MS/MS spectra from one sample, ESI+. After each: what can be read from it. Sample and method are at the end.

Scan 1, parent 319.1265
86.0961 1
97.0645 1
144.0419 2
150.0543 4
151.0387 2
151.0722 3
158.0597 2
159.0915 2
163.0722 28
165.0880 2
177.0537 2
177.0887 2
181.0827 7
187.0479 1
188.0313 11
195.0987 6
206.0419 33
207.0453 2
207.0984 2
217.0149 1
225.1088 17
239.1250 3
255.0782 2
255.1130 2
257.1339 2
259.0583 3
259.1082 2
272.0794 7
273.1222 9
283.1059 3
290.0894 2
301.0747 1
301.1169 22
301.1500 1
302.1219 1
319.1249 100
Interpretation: Fragments: 225.1088 C10H18NaO4+, 206.0419 C8H9NNaO4+, 163.0722 C8H12NaO2+. Tentative composition C14H20N2NaO5+. Observed at 3.2 min.

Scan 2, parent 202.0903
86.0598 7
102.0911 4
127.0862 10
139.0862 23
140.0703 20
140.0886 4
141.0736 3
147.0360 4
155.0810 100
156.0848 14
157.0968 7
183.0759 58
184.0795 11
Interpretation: C8H13N2O4+; most likely C8H12N2O4 as [M+H]+. No structure assigned. What was isolated is the M+1 isotope of that ion. Observed at 0.7 min.

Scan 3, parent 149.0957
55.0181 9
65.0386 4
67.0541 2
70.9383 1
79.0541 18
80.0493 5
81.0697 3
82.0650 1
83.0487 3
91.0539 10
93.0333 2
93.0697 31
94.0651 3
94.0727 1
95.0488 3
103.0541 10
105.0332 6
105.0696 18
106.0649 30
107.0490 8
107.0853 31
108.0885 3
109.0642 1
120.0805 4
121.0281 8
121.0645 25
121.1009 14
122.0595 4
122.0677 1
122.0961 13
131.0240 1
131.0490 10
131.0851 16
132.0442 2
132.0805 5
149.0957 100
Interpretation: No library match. No confident formula. Mass differences fit H2O to 131.0851, CO to 121.1009, C2H4 to 121.0645, C2H2O to 107.0853. Fragments with one fitting formula: 131.0851 C10H11+, 121.1009 C9H13+, 121.0645 C8H9O+, 107.0853 C8H11+, 106.0649 C7H8N+, 105.0696 C8H9+, 93.0697 C7H9+, 79.0541 C6H7+. Observed at 2.8 min.

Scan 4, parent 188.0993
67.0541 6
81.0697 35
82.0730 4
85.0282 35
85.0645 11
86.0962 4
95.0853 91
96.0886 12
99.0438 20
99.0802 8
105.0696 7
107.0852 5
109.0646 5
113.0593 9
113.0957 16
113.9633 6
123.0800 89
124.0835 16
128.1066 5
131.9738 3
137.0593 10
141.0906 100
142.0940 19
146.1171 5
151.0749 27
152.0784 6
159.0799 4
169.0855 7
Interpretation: C9H15O4+; most likely C9H14O4 as [M+H]+. No structure assigned. What was isolated is the M+1 isotope of that ion. Observed at 2.7 min.

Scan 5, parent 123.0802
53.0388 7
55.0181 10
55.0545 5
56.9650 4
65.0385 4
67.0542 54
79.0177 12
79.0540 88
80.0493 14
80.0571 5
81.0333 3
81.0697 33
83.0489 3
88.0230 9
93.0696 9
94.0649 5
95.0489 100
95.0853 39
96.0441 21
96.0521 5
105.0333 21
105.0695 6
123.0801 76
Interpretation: Fragments: 95.0489 C6H7O+, 79.0540 C6H7+. C8H11O+; most likely C8H10O as [M+H]+. No structure assigned. Observed at 2.5 min.

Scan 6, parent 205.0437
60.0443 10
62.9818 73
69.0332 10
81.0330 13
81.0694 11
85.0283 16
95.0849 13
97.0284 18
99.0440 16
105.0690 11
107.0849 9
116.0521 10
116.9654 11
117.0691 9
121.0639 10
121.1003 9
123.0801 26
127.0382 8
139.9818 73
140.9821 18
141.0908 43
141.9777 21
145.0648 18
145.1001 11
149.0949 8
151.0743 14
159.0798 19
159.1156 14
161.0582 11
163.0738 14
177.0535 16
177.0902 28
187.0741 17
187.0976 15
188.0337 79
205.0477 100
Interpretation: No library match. No confident formula. Fragments with one fitting formula: 117.0691 C9H9+, 105.0690 C8H9+, 60.0443 C2H6NO+. Observed at 2.0 min.

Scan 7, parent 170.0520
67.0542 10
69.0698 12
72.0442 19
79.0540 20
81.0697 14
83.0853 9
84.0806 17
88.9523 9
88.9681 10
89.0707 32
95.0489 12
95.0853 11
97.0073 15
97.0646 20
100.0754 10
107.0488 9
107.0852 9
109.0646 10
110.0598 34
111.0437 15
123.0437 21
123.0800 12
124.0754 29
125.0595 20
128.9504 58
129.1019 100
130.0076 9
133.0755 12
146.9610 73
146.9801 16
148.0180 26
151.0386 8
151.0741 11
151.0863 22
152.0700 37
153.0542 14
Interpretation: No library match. No confident formula. Fragments with one fitting formula: 124.0754 C7H10NO+, 110.0598 C6H8NO+, 109.0646 C7H9O+, 107.0488 C7H7O+, 97.0646 C6H9O+, 95.0489 C6H7O+, 89.0707 C3H9N2O+, 72.0442 C3H6NO+. Observed at 0.7 min.

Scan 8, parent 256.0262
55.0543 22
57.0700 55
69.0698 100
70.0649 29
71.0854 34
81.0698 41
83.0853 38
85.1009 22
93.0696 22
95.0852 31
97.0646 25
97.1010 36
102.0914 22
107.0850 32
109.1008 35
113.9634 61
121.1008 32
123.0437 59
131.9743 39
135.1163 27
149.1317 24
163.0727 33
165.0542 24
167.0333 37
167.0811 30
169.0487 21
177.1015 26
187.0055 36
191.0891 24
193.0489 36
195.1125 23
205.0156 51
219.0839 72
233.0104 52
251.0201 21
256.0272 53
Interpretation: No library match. No confident formula. Fragments with one fitting formula: 123.0437 C7H7O2+, 97.0646 C6H9O+, 93.0696 C7H9+, 81.0698 C6H9+, 70.0649 C4H8N+, 55.0543 C4H7+. Commonly read as 70.0649 (proline immonium), though other structures fit. Observed at 1.9 min.

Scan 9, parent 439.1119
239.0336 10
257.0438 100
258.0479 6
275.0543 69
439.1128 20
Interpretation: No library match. Formula candidates: C22H19N2O8+, score 0.54. The first would be C22H18N2O8 as [M+H]+. If C22H19N2O8+: main product ions: 275.0543 C14H11O6+, 257.0438 C14H9O5+. Observed at 0.7 min.

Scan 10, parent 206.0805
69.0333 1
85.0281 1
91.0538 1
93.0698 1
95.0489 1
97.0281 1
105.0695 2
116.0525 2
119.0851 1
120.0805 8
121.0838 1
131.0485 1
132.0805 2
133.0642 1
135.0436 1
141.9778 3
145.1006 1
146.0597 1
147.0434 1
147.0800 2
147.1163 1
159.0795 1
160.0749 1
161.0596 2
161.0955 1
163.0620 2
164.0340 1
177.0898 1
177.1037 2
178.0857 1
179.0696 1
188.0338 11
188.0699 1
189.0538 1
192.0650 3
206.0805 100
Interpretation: Assigned ions: 192.0650 C10H10NO3+, 120.0805 C8H10N+. Composition C11H12NO3+; not identified further. Observed at 1.3 min.

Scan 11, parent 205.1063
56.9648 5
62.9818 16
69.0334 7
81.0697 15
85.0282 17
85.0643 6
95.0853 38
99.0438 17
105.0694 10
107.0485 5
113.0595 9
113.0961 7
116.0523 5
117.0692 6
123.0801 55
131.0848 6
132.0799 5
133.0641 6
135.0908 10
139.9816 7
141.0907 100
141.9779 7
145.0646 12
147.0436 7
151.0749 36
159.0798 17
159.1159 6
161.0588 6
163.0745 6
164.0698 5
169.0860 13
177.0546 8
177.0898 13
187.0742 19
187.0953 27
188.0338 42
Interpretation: Peaks explained: 151.0749 C9H11O2+, 141.0907 C8H13O2+, 123.0801 C8H11O+, 95.0853 C7H11+. C9H17O5+; most likely C9H16O5 as [M+H]+. No structure assigned. Observed at 2.2 min.

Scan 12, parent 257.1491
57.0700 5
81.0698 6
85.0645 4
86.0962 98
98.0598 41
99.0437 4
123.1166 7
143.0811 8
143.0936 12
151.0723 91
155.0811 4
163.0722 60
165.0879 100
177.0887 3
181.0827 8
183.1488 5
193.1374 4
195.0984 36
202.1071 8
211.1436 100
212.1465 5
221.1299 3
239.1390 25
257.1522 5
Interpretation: Assigned ions: 239.1390 C12H19N2O3+, 211.1436 C11H19N2O2+, 202.1071 C9H16NO4+, 143.0811 C6H11N2O2+, 98.0598 C5H8NO+, 86.0962 C5H12N+. C12H21N2O4+; most likely C12H20N2O4 as [M+H]+. No structure assigned. Observed at 2.4 min.

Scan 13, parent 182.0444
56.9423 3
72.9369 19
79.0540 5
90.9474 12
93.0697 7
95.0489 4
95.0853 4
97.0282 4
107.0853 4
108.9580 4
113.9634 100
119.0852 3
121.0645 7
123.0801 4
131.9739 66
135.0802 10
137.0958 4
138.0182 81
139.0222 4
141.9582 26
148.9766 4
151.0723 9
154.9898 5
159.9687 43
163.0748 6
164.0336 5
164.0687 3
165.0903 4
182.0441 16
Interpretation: Tentative composition C8H8NO4+. The call may need more than this one scan. Much of the strong signal is not assigned to this ion. Observed at 1.5 min.

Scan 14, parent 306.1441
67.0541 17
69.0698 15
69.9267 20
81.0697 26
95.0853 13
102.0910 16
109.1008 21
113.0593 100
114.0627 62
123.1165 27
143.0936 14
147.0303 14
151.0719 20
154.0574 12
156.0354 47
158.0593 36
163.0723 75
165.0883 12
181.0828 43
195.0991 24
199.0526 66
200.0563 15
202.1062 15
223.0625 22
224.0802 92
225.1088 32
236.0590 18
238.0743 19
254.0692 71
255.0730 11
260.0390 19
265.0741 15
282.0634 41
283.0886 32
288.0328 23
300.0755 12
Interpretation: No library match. No confident formula. Fragments with one fitting formula: 123.1165 C9H15+, 113.0593 C6H9O2+, 109.1008 C8H13+, 102.0910 C5H12NO+, 95.0853 C7H11+, 81.0697 C6H9+, 69.0698 C5H9+, 67.0541 C5H7+. Observed at 2.8 min.

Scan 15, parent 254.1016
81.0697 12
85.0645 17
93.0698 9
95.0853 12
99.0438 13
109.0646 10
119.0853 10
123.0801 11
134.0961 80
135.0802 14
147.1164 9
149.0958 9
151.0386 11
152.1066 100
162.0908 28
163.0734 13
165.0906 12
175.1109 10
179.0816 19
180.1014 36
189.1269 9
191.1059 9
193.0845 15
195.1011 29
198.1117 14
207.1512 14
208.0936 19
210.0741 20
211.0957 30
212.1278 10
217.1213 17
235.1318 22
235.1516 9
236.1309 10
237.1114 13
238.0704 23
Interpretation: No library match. Formula candidates: C12H16NO5+, score 0.62. The first would be C12H15NO5 as [M+H]+. If C12H16NO5+: assigned ions: 211.0957 C11H15O4+, 180.1014 C10H14NO2+, 152.1066 C9H14NO+, 134.0961 C9H12N+. Mass differences fit HNCO to 211.0957, C2H2O3 to 180.1014. Observed at 3.3 min.

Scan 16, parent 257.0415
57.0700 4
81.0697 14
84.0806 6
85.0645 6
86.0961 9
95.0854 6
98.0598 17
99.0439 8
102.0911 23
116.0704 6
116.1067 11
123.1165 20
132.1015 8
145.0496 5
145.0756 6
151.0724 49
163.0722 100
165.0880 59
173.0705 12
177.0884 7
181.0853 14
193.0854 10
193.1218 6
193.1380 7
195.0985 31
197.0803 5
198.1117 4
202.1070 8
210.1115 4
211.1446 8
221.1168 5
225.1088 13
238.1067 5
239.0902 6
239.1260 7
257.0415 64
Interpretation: Tentative composition C12H10NaO5+. Another ion of the same compound would help confirm this. Much of the strong signal is not assigned to this ion. Observed at 3.0 min.

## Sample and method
Organism or sample type: Alternaria
Mass spectrometer: Q Exactive
Sample: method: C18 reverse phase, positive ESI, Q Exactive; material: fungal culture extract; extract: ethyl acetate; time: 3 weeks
Project: Chemical and Genetic Fungal Diversity
MassIVE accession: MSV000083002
